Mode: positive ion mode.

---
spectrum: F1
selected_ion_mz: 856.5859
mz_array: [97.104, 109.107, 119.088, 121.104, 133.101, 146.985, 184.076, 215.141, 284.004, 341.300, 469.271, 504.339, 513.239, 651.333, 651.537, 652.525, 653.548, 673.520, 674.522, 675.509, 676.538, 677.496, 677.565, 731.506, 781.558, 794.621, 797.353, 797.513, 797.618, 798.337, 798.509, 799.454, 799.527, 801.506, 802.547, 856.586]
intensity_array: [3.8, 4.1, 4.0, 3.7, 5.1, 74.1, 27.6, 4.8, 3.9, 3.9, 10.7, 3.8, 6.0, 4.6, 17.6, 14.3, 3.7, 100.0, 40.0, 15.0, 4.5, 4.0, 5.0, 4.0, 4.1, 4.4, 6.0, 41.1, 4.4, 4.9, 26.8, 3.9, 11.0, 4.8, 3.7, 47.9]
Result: A weak lead: PC 40:6, C48H84NO8P, [M+Na]+. (p = 0.53). RT 8.6 min.
Assigned peaks: 133.101: C10H13+; 146.985: C4H4O4P+; 184.076: C12H10NO+; 513.239: C27H39NaO6P+; 797.513: C45H75NaO8P+ loss of C3H9N; 798.509: C44H74NNaO8P+ loss of C4H10; 799.527: C45H77NaO8P+ loss of C3H7N; 856.586: C48H84NNaO8P+ precursor

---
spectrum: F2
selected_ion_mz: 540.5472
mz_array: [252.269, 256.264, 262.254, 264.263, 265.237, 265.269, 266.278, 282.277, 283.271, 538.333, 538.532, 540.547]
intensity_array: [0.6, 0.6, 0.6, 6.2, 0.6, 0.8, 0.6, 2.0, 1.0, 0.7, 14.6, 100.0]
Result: Likely inorganic or metal-containing ion. A better scan would help confirm this. (p = 0.58). RT 9.1 min.

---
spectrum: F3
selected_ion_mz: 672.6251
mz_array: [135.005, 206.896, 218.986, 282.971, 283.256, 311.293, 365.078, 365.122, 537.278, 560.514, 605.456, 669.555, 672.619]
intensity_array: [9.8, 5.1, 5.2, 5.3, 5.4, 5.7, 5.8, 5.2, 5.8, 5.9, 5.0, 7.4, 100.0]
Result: Ion formula probably C42H83NNaO3+. This ion alone may not settle the call. RT 9.7 min.

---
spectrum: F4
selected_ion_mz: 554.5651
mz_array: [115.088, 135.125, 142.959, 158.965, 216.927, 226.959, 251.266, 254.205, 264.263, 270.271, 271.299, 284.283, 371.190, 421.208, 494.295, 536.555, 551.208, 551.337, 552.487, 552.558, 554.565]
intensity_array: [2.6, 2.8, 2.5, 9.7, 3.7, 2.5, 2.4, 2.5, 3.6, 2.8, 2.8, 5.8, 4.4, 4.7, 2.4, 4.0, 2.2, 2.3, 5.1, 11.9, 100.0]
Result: Mass differences fit H2O to 536.555. Low-mass fragments fit 115.088 C5H11N2O+. RT 9.8 min.

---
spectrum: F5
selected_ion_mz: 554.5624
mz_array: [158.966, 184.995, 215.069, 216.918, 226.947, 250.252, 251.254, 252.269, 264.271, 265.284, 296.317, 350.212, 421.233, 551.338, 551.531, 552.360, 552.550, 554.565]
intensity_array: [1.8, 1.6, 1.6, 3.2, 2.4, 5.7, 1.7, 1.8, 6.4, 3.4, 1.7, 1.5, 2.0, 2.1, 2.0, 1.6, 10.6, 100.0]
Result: Ion formula probably C34H72N3O2+. This ion alone may not settle the call. RT 9.8 min.

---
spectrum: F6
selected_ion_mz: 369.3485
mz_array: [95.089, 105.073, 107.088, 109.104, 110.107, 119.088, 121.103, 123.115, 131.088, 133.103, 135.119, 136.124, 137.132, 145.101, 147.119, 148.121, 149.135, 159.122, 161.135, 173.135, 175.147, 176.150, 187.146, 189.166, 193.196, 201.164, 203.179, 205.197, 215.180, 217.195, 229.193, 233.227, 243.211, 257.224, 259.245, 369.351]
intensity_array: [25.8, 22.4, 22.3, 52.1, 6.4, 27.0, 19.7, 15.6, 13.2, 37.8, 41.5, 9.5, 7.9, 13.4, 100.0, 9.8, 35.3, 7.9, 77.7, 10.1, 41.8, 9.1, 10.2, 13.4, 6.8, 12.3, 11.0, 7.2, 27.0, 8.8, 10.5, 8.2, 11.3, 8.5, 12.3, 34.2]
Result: Composition C27H45+; not identified further. A better scan would help confirm this. Much of the strong signal is not assigned to this ion. RT 9.2 min.

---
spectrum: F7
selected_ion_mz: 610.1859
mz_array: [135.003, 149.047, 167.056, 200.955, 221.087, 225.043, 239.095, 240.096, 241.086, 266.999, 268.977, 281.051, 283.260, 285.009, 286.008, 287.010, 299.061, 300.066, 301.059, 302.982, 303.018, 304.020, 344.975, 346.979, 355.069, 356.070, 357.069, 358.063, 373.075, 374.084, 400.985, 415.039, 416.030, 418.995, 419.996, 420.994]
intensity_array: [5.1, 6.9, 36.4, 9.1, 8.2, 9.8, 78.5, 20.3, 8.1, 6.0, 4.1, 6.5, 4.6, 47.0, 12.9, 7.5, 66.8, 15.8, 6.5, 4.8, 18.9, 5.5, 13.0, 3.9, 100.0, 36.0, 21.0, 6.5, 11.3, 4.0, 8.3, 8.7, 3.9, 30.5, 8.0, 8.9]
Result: Likely siloxane background ion. (p = 0.95). RT 9.8 min.

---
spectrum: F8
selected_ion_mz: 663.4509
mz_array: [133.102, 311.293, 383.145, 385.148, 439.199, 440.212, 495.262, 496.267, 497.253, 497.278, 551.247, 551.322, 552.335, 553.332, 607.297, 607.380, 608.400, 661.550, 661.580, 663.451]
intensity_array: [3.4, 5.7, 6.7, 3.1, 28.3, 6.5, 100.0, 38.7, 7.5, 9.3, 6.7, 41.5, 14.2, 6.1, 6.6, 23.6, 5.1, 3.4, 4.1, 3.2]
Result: Likely Tris(2,4-di-tert-butylphenyl)phosphate, CC(C)(C)c1ccc(OP(=O)(Oc2ccc(C(C)(C)C)cc2C(C)(C)C)Oc2ccc(C(C)(C)C)cc2C(C)(C)C)c(C(C)(C)C)c1 (C42H63O4P, [M+H]+). Much of the strong signal is not assigned to this ion. RT 9.9 min.

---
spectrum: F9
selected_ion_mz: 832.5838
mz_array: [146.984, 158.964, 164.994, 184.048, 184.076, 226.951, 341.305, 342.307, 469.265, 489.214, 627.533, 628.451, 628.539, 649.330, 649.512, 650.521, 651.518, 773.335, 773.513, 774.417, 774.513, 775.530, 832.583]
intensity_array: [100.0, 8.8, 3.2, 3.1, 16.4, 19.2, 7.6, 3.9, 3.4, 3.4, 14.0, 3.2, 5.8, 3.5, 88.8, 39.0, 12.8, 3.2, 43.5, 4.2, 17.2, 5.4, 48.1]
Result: Ion formula probably C46H84NNaO8P+. (p = 0.61). RT 9.5 min.
Assigned peaks: 184.076: C12H10NO+; 341.305: C21H41O3+; 773.513: C43H75NaO8P+ loss of C3H9N; 775.530: C43H77NaO8P+ loss of C3H7N; 832.583: C46H84NNaO8P+ precursor

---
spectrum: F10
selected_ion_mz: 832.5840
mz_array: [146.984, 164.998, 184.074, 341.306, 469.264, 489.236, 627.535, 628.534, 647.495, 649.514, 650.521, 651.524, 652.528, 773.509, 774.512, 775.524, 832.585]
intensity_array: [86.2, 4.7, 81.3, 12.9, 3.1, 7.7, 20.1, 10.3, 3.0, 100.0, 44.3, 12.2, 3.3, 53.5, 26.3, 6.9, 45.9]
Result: Ion formula probably C46H84NNaO8P+. (p = 0.61). RT 8.9 min.
Assigned peaks: 146.984: C4H4O4P+; 341.306: C21H41O3+; 489.236: C25H39NaO6P+; 773.509: C43H75NaO8P+ loss of C3H9N; 775.524: C43H77NaO8P+ loss of C3H7N; 832.585: C46H84NNaO8P+ precursor

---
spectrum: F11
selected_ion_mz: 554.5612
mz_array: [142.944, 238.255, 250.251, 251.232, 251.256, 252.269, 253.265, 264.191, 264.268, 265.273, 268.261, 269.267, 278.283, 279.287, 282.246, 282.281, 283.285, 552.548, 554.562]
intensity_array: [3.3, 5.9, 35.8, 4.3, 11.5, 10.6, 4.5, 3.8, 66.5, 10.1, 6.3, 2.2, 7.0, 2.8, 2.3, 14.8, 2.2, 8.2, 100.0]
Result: Ion formula probably C34H72N3O2+. This ion alone may not settle the call. (p = 0.61). RT 9.6 min.
Assigned peaks: 238.255: C16H32N+; 250.251: C17H32N+; 252.269: C17H34N+; 253.265: C16H33N2+; 264.268: C18H34N+; 268.261: C17H34NO+; 278.283: C19H36N+; 282.281: C18H36NO+; 554.562: C34H72N3O2+ precursor

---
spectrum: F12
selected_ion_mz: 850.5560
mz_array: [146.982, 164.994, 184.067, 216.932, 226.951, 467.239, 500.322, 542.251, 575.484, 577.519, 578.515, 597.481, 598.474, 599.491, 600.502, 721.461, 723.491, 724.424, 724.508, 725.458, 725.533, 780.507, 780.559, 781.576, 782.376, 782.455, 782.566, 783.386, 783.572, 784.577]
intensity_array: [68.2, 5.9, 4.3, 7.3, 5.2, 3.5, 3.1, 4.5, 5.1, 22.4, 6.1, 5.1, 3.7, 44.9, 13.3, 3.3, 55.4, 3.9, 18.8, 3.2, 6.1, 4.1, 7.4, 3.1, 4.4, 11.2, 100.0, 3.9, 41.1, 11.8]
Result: Ion formula probably C45H82NNaO10P+. This ion alone may not settle the call. (p = 0.61). RT 9.6 min.
Assigned peaks: 146.982: C2H5NaO4P+

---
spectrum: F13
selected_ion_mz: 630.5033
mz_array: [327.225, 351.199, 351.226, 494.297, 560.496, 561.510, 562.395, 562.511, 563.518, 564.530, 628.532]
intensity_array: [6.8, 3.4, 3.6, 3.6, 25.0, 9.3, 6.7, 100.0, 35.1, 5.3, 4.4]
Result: Likely inorganic or metal-containing ion. A better scan would help confirm this. (p = 0.72). RT 9.6 min.

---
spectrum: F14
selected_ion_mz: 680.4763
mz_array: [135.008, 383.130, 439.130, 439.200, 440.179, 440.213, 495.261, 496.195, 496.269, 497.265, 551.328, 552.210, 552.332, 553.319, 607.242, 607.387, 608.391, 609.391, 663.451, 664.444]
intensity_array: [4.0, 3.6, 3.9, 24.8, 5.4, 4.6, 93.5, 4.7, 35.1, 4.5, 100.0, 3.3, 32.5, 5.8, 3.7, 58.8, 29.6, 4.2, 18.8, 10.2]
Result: Ion formula probably C42H67NO4P+. (p = 0.86). RT 9.9 min.
Assigned peaks: 439.200: C26H32O4P+; 495.261: C30H40O4P+; 551.328: C34H48O4P+; 607.387: C38H56O4P+ loss of C4H11N; 608.391: C37H55NO4P+ loss of C5H12; 663.451: C42H64O4P+ loss of NH3; 664.444: C41H63NO4P+ loss of CH4

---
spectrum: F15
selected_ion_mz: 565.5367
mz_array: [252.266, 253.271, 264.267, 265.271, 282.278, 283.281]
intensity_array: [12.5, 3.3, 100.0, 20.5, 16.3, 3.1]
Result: A weak lead: Cer 36:2;O2, C36H69NO3, [M+H]+. What was isolated is the M+1 isotope of that ion. (p = 0.51). RT 9.5 min.

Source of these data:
Source given for the study: animalia
Instrument: maXis
Preparation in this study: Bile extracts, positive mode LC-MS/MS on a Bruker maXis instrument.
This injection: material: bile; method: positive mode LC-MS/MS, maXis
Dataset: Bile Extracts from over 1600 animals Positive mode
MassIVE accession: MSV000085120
